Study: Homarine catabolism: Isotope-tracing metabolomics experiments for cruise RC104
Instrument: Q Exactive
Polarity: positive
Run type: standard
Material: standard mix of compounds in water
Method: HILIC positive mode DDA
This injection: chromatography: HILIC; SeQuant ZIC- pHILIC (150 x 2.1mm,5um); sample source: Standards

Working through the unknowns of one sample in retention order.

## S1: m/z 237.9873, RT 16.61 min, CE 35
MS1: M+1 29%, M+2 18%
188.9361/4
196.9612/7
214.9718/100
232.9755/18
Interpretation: Reads as inorganic or metal-containing ion.

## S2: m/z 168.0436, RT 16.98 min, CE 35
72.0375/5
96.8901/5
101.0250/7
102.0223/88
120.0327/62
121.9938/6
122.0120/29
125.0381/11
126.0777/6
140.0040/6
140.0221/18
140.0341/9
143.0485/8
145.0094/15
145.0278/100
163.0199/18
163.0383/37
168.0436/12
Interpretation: Precursor loses HNCO to 125.0381.

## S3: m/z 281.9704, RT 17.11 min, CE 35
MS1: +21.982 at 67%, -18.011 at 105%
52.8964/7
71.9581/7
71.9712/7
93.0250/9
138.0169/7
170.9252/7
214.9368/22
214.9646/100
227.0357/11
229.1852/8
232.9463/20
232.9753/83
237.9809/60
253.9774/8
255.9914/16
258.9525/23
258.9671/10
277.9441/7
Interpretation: Reads as inorganic or metal-containing ion.

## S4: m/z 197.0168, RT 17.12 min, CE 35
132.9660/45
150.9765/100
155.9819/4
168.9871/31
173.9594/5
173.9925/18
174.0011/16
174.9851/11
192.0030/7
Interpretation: Reads as inorganic or metal-containing ion. The spectrum may be mixed.

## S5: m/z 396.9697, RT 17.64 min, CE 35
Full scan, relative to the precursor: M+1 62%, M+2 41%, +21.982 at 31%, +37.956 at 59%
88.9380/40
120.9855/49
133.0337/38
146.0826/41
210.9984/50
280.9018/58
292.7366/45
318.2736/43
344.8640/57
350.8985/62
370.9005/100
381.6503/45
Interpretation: Reads as inorganic or metal-containing ion.

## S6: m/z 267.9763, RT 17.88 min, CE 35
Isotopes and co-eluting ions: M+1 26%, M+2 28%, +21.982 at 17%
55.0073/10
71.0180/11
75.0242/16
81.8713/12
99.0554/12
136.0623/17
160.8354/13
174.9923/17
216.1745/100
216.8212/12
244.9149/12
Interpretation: No confident match or formula.

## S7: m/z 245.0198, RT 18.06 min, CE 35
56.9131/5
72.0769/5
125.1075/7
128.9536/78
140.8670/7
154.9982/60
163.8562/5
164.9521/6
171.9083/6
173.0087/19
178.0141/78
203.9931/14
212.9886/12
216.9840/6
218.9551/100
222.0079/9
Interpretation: Unassigned.

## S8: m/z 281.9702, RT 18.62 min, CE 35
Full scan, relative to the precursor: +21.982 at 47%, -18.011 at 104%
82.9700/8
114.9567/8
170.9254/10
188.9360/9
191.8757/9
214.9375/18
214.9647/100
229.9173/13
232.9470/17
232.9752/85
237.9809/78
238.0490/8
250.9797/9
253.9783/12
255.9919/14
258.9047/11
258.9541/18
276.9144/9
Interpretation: Reads as inorganic or metal-containing ion.

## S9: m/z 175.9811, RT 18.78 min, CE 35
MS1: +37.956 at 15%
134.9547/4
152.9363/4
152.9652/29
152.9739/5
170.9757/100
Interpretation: Reads as inorganic or metal-containing ion.

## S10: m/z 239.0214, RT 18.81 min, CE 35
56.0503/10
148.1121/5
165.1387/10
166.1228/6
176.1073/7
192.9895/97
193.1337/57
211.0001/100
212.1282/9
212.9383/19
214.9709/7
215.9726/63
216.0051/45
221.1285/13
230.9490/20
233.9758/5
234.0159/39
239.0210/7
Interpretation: No annotation. The spectrum may be mixed.

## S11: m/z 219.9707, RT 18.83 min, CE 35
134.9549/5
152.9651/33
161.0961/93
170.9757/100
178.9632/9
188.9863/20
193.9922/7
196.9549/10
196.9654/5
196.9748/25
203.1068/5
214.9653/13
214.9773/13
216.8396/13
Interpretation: Reads as inorganic or metal-containing ion. The spectrum may be mixed.

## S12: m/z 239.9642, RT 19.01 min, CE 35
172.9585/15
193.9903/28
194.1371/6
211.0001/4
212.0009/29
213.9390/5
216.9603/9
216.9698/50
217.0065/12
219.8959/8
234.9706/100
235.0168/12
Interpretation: Reads as inorganic or metal-containing ion. The spectrum may be mixed.

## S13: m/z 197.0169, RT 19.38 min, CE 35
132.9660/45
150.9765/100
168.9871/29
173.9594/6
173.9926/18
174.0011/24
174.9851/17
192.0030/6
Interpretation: Reads as inorganic or metal-containing ion. The spectrum may be mixed.

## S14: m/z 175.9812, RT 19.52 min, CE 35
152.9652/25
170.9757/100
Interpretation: Reads as inorganic or metal-containing ion.

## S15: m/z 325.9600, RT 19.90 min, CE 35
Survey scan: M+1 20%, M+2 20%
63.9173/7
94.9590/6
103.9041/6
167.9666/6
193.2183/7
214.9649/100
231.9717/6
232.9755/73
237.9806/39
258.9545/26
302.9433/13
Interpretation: Reads as inorganic or metal-containing ion.

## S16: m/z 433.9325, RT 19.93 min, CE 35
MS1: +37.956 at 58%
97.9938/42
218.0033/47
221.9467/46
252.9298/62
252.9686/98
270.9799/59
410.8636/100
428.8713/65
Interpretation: Reads as inorganic or metal-containing ion.

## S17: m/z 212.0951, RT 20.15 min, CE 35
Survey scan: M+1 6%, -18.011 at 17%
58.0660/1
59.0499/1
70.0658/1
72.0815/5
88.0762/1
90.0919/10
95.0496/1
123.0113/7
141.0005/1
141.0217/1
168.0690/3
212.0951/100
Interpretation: Ion formula C7H18NO4S+; adduct and structure open.
Ranked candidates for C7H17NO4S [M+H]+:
  C[N+](C)(CCO)CCCS(=O)(=O)[O-]: 0.30
  other: 0.70
Peak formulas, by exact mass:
  212.0951 = precursor
  168.0690 = C5H14NO3S+
  141.0217 = C3H9O4S+
  123.0113 = C3H7O3S+
  95.0496 = C6H7O+
  90.0919 = C4H12NO+
  88.0762 = C4H10NO+
  72.0815 = C4H10N+
  70.0658 = C4H8N+
  59.0499 = C3H7O+
  58.0660 = C3H8N+

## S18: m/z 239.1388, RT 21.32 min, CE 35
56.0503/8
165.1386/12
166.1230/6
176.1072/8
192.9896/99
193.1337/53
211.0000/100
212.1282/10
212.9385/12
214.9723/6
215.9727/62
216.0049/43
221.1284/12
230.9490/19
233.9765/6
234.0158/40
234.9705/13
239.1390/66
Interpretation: Ion formula C12H19N2O3+; adduct and structure open. This scan alone may not settle the call. Some main peaks are unassigned, so the spectrum may be mixed. The spectrum may be mixed.

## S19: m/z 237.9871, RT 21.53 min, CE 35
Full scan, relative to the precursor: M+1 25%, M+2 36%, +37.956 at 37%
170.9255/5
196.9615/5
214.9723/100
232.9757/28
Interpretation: Reads as inorganic or metal-containing ion.

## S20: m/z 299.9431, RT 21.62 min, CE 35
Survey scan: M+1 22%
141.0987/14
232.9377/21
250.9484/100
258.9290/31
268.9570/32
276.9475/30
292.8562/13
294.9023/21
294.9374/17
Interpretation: Reads as inorganic or metal-containing ion.

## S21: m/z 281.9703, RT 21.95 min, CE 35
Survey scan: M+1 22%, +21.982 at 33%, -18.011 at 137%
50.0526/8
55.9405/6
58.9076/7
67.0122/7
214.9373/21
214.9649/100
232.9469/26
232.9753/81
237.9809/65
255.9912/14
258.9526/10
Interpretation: Reads as inorganic or metal-containing ion.

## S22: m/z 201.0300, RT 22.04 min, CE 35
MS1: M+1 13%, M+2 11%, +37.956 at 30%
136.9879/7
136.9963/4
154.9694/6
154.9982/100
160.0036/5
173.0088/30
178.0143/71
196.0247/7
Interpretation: Likely magnesium adduct ion: MgC6H11NO3S+.

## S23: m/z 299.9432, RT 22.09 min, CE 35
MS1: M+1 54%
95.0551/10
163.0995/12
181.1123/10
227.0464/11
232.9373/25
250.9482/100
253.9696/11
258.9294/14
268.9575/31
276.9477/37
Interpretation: Reads as inorganic or metal-containing ion.

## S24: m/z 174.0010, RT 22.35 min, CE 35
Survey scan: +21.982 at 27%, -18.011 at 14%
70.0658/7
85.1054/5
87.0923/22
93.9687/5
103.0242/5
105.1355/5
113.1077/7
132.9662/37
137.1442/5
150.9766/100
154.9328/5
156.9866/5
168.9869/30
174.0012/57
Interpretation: Reads as inorganic or metal-containing ion.

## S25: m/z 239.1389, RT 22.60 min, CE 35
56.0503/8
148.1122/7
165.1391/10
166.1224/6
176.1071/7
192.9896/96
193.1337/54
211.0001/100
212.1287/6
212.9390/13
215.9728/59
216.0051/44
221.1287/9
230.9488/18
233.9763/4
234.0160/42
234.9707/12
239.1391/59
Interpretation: Ion formula C12H19N2O3+; adduct and structure open. This scan alone may not settle the call. Some main peaks are unassigned, so the spectrum may be mixed. The spectrum may be mixed.
